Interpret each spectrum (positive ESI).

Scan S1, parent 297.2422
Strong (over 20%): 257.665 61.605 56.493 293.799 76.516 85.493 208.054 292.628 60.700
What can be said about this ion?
Composition C18H33O3+; not identified further. This scan alone may not settle the call. Much of the strong signal is not assigned to this ion. The spectrum may be mixed. RT = 1787 s CE 30.

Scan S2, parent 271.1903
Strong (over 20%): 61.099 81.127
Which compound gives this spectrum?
Best ion formula, uncertain: C15H27O4+. This scan alone may not settle the call. Much of the strong signal is not assigned to this ion. The spectrum may be mixed. RT = 1787 s CE 30.

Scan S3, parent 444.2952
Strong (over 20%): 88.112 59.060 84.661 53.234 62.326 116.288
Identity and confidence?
Best ion formula, uncertain: C23H42NO7+. This scan alone may not settle the call. Much of the strong signal is not assigned to this ion. The spectrum may be mixed. RT = 1787 s CE 30.

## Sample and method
MS platform: Thermo Orbitrap ID-X Tribrid
Study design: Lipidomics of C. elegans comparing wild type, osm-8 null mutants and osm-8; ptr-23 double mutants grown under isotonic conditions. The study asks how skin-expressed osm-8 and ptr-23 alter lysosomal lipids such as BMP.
Method: positive mode lipidomics, C18
Run type: pooled QC
Run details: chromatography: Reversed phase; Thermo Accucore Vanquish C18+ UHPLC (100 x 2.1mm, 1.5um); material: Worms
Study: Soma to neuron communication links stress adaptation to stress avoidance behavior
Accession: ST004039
